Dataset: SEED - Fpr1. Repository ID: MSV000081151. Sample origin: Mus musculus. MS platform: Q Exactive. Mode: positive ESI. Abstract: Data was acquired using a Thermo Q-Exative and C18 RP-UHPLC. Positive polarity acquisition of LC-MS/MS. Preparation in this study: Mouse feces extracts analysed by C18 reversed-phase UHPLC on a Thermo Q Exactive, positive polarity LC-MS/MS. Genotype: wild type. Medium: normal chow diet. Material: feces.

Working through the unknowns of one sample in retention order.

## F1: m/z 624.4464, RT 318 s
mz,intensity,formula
73.0285,21,C3H5O2+
95.0855,37,C7H11+
109.1011,23,C8H13+
119.0850,24,C9H11+
121.1008,22,C9H13+
133.1011,23,C10H13+
147.1166,21,C11H15+
149.1322,25,C11H17+
159.1168,21,C12H15+
161.1322,21,C12H17+
175.1486,34,C13H19+
177.1641,33,C13H21+
189.1642,32,C14H21+
201.1635,29,C15H21+
203.1797,23,C15H23+
205.1583,22,C14H21O+
207.1749,43,C14H23O+
215.1792,34,C16H23+
219.1740,22,C15H23O+
421.3467,55,
439.3572,100,
457.3671,41,C30H49O3+ (C5H13NO5 lost)
Result: Likely formula C35H58O8 ([M+NH4]+, ion C35H62NO8+). Estimated probability 0.99.
Ranked candidates for C35H58O8 [M+NH4]+: CC1(C)CC2C3=CCC4C5(C)CCC(O)C(C)(CO)C5CCC4(C)C3(C)CCC2(C)C(OC2OCC(O)C(O)C2O)C1O (13%); CC1(C)CC2C3=CCC4C5(C)CCC(O)C(C)(CO)C5CCC4(C)C3(C)CCC2(C)C(O)C1OC1OCC(O)C(O)C1O (5%); other (82%)

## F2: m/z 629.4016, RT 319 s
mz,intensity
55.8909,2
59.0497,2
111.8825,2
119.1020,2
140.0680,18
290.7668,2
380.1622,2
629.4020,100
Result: Ion formula C35H58NaO8+; adduct and structure open. This ion alone may not settle the call.

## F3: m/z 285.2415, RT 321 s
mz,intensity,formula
55.0547,42,C4H7+
57.0703,25,C4H9+
67.0546,40,C5H7+
69.0702,100,C5H9+
81.0700,80,C6H9+
83.0856,84,C6H11+
93.0699,34,C7H9+ (C10H24O3 lost)
95.0855,97,C7H11+ (C10H22O3 lost)
97.1012,84,C7H13+ (C10H20O3 lost)
107.0855,29,C8H11+ (C9H22O3 lost)
109.1012,47,C8H13+ (C9H20O3 lost)
111.1169,29,C8H15+ (C9H18O3 lost)
119.0856,24,C9H11+ (C8H22O3 lost)
121.1011,58,C9H13+ (C8H20O3 lost)
123.1167,23,C9H15+ (C8H18O3 lost)
133.1011,42,C10H13+ (C7H20O3 lost)
135.1168,59,C10H15+ (C7H18O3 lost)
139.1116,23,C9H15O+ (C8H18O2 lost)
147.1167,34,C11H15+ (C6H18O3 lost)
161.1324,32,
217.1951,59,C16H25+ (CH8O3 lost)
235.2055,47,C16H27O+ (CH6O2 lost)
Result: Ion formula C17H33O3+; adduct and structure open. Estimated probability 1.00.

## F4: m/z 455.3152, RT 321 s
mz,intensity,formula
81.0700,19,C6H9+
95.0855,36,C7H11+
105.0698,16,C8H9+
107.0855,25,C8H11+
109.1012,24,C8H13+
119.0855,26,C9H11+
121.1011,39,C9H13+
133.1012,22,C10H13+
135.1169,17,C10H15+
140.0682,100,
147.1167,22,C11H15+
149.1326,27,C11H17+
159.1170,18,C12H15+
161.1325,35,C12H17+
173.1326,22,C13H17+
175.1482,21,C13H19+
177.1639,56,C13H21+
187.1479,22,C14H19+
189.1638,42,C14H21+
203.1795,29,C15H23+
219.1381,13,C14H19O2+
455.3126,19,C29H43O4+ (precursor)
Result: Ion formula C29H43O4+; adduct and structure open. Estimated probability 1.00.

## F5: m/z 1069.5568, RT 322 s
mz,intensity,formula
71.0494,22,C4H7O+
85.0285,77,C4H5O2+
95.0855,34,C7H11+
101.0233,18,C4H5O3+
107.0856,14,C8H11+
109.1012,24,C8H13+
121.1011,15,C9H13+
127.0390,53,C6H7O3+
129.0546,22,C6H9O3+
135.1167,14,C10H15+
141.0182,35,C6H5O4+
145.0495,88,C6H9O4+
147.1169,14,C11H15+
149.1325,18,C11H17+
175.1481,15,C13H19+
177.1638,22,C13H21+
189.1637,22,C14H21+
201.1636,28,C15H21+
203.1795,28,C15H23+
217.1951,28,C16H25+
405.3513,26,C30H45+
423.3622,100,C30H47O+
Result: [M+H]+ of C54H84O21; probably Soyasaponin bg, CC1=C(O)C(=O)CC(OC2CC(C)(C)CC3C4=CCC5C6(C)CCC(OC7OC(C(=O)O)C(O)C(O)C7OC7OC(CO)C(O)C(O)C7OC7OC(C)C(O)C(O)C7O)C(C)(CO)C6CCC5(C)C4(C)CCC23C)O1 or a near isomer. Estimated probability 0.90.
Ranked candidates: Soyasaponin bg, CC1=C(O)C(=O)CC(OC2CC(C)(C)CC3C4=CCC5C6(C)CCC(OC7OC(C(=O)O)C(O)C(O)C7OC7OC(CO)C(O)C(O)C7OC7OC(C)C(O)C(O)C7O)C(C)(CO)C6CCC5(C)C4(C)CCC23C)O1 as [M+H]+ (21%); Primulic acid, CC1OC(OC2C(OC3CCC4(C)C(CCC5(C)C4CC=C4C6CC(C)(C)CCC6(CO)C(O)CC45C)C3(C)C)OC(C(=O)O)C(OC3OC(COC4OC(CO)C(O)C(O)C4O)C(O)C(O)C3O)C2O)C(O)C(O)C1O as [M+H-2H2O]+ (3%); other (76%)

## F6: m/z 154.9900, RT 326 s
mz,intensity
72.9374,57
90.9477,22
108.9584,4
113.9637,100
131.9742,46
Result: Reads as inorganic or metal-containing ion. Estimated probability 0.80.

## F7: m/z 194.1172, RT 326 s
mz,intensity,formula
55.0546,2,
58.0656,19,C3H8N+ (C8H8O2 lost)
107.0492,3,C7H7O+ (C4H9NO lost)
111.9684,4,
116.9680,2,
135.0440,56,C8H7O2+ (C3H9N lost)
136.0473,3,
194.1175,100,C11H16NO2+ (precursor)
Result: [M]+ of C11H16NO2; best candidate, uncertain: (4-carboxyphenyl)methyl-trimethylazanium, C[N+](C)(C)Cc1ccc(C(=O)O)cc1. Estimated probability 0.58.
Ranked candidates for C11H16NO2 [M]+: (4-carboxyphenyl)methyl-trimethylazanium, C[N+](C)(C)Cc1ccc(C(=O)O)cc1 (58%); (3-carboxyphenyl)methyl-trimethylazanium, C[N+](C)(C)Cc1cccc(C(=O)O)c1 (6%); other (36%)

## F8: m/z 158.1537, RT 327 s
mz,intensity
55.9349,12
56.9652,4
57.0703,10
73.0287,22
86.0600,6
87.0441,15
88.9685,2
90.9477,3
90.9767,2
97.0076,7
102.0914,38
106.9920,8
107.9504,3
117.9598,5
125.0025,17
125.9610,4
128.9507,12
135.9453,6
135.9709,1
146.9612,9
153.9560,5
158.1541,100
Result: Likely formula C9H19NO ([M+H]+, ion C9H20NO+).

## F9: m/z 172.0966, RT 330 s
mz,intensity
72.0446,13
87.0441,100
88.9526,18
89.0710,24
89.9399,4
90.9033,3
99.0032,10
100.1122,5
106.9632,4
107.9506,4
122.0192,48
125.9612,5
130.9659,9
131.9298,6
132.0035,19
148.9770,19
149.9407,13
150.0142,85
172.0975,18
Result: Best ion formula, uncertain: C8H14NO3+. Much of the strong signal is not assigned to this ion.

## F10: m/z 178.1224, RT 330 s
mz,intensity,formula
58.0656,18,C3H8N+ (C8H8O lost)
88.0216,6,
91.0543,15,C7H7+ (C4H9NO lost)
95.0857,7,C7H11+ (C4H5NO lost)
119.0491,49,C8H7O+ (C3H9N lost)
120.0524,2,
121.1013,5,C9H13+ (C2H3NO lost)
128.9508,4,
146.9614,1,
155.9751,8,
178.1226,100,C11H16NO+ (precursor)
Result: Likely formula C11H16NO ([M]+, ion C11H16NO+). Estimated probability 0.88.
Ranked candidates for C11H16NO [M]+: (2-formylphenyl)methyl-trimethylazanium, C[N+](C)(C)Cc1ccccc1C=O (26%); trimethyl(phenacyl)azanium, C[N+](C)(C)CC(=O)c1ccccc1 (14%); (3-formylphenyl)methyl-trimethylazanium, C[N+](C)(C)Cc1cccc(C=O)c1 (12%); (4-formylphenyl)methyl-trimethylazanium, C[N+](C)(C)Cc1ccc(C=O)cc1 (10%); other (38%)

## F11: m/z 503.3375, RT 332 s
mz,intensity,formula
72.0810,89,
81.0700,11,C6H9+
88.0757,35,
89.1074,100,
95.0854,13,C7H11+
107.0855,21,C8H11+
119.0854,75,C9H11+
120.0885,9,
121.1010,21,C9H13+
133.1010,20,C10H13+
145.1013,11,C11H13+
161.1322,25,C12H17+
173.1325,22,C13H17+
175.1478,24,C13H19+
187.1483,31,C14H19+
189.1634,24,C14H21+
191.1435,11,C13H19O+
201.1642,10,C15H21+
219.1746,23,C15H23O+
421.3087,10,C29H41O2+ (CH6O4 lost)
439.3191,20,C29H43O3+ (CH2O2 + H2O lost)
467.3139,11,C30H43O4+ (2 H2O lost)
Result: Best ion formula, uncertain: C30H47O6+. A better scan would help confirm this. Estimated probability 0.74.

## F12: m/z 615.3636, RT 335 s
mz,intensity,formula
146.0599,4,C9H8NO+
162.0549,72,C9H8NO2+
163.0581,3,
190.0498,34,C10H8NO3+
208.0604,100,C10H10NO4+
209.0638,6,
355.2633,31,C24H35O2+
356.2672,4,
Result: Best ion formula, uncertain: C34H51N2O8+. Estimated probability 0.65.

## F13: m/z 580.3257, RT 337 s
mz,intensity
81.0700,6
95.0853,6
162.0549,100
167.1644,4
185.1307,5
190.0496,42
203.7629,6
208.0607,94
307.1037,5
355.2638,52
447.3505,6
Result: Ranked ion formulas (unconfirmed): C34H46NO7+ (score 0.75, explains 86%). If C34H46NO7+: main product ions: 355.2638 C24H35O2+, 208.0607 C10H10NO4+, 190.0496 C10H8NO3+, 162.0549 C9H8NO2+, 95.0853 C7H11+, 81.0700 C6H9+.

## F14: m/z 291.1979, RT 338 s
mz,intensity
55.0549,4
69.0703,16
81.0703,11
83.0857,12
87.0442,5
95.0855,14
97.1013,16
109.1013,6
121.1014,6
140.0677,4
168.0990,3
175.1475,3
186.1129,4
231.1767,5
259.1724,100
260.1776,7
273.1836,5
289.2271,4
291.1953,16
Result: Precursor loses CH4O to 259.1724. Ranked ion formulas (unconfirmed): C15H31O3S+ (score 0.53, explains 72%). Top candidate: [M+H]+ of C15H30O3S. If C15H31O3S+: main product ions: 259.1724 C14H27O2S+, 231.1767 C13H27OS+, 121.1014 C9H13+, 109.1013 C8H13+, 97.1013 C7H13+, 95.0855 C7H11+, 87.0442 C4H7O2+, 83.0857 C6H11+, 81.0703 C6H9+, 69.0703 C5H9+.

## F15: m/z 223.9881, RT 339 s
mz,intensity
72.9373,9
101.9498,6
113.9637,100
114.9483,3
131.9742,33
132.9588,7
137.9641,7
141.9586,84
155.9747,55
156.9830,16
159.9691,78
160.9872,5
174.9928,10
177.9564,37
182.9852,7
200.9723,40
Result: Reads as inorganic or metal-containing ion. Estimated probability 0.80.

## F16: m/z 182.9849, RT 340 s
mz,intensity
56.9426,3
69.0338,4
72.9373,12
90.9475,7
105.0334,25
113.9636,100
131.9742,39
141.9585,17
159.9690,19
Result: Reads as inorganic or metal-containing ion. Estimated probability 0.80.

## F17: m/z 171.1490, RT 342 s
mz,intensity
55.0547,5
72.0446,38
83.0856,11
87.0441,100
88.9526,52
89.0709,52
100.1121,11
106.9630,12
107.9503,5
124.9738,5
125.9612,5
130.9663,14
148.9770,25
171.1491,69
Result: Likely formula C9H18N2O ([M+H]+, ion C9H19N2O+). Much of the strong signal is not assigned to this ion.

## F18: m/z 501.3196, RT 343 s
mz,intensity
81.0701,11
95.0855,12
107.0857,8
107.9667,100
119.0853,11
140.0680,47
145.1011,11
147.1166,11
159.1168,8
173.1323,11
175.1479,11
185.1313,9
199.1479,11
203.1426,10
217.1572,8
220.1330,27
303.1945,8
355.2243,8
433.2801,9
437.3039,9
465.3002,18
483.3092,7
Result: Best ion formula, uncertain: C30H45O6+. Much of the strong signal is not assigned to this ion.

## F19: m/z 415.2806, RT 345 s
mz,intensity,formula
81.0699,4,C6H9+
93.0699,1,
95.0855,3,C7H11+
107.0855,3,C8H11+
119.0855,27,C9H11+
120.0890,2,
121.1011,1,C9H13+
135.0801,1,C9H11O+
135.1169,3,C10H15+
147.1171,3,C11H15+
149.1326,1,C11H17+
161.1326,3,C12H17+
175.1487,1,C13H19+
189.1634,1,C14H21+
201.1634,1,C15H21+
215.1794,3,C16H23+
235.1697,1,C15H23O2+ (C9H17NaO2 lost)
243.2091,1,
339.2690,3,C24H35O+ (H5NaO3 lost)
356.2682,1,
357.2789,23,C24H37O2+ (H3NaO2 lost)
415.2823,100,C24H40NaO4+ (precursor)
Result: [M+Na]+ of C24H40O4; best candidate, uncertain: Deoxycholic acid, CC(CCC(=O)O)C1CCC2C3CCC4CC(O)CCC4(C)C3CC(O)C12C. Estimated probability 0.64.
Ranked candidates for C24H40O4 [M+Na]+: Deoxycholic acid, CC(CCC(=O)O)C1CCC2C3CCC4CC(O)CCC4(C)C3CC(O)C12C (64%); other (36%)

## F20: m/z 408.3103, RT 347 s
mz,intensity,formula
107.0855,3,
135.1166,3,
147.1168,4,
159.1168,4,C12H15+
213.1639,7,C16H21+ (C8H21NO4 lost)
227.1786,3,
243.2105,4,C18H27+ (C6H15NO4 lost)
285.2202,3,
319.2413,9,C24H31+ (H11NO4 lost)
337.2522,41,C24H33O+ (H9NO3 lost)
338.2550,4,
355.2631,100,C24H35O2+ (2 H2O + NH3 lost)
356.2669,13,
373.2735,32,C24H37O3+ (H2O + NH3 lost)
374.2783,5,
408.3103,7,C24H42NO4+ (precursor)
Result: Tentatively 7alpha-hydroxy-3-oxo-5beta-cholan-24-oate, CC(CCC(=O)O)C1CCC2C3C(O)CC4CC(=O)CCC4(C)C3CCC12C or a related isomer (C24H38O4, [M+NH4]+). Estimated probability 0.68.
Ranked candidates for C24H38O4 [M+NH4]+: Apocholic acid, CC(CCC(=O)O)C1CCC2=C3CCC4CC(O)CCC4(C)C3CC(O)C21C (30%); 7alpha-hydroxy-3-oxo-5beta-cholan-24-oate, CC(CCC(=O)O)C1CCC2C3C(O)CC4CC(=O)CCC4(C)C3CCC12C (12%); other (58%)

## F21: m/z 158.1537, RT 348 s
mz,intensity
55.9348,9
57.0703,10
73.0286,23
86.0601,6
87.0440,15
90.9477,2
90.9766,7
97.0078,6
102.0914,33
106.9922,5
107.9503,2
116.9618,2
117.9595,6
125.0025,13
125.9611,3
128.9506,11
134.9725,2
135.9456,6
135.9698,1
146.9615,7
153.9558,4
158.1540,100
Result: Likely formula C9H19NO ([M+H]+, ion C9H20NO+).

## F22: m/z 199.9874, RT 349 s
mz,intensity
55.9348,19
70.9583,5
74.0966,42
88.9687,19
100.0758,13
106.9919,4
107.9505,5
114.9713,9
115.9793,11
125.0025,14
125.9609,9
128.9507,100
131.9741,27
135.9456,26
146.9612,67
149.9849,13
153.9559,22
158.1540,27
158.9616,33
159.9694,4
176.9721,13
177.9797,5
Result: Reads as inorganic or metal-containing ion. Estimated probability 0.80.
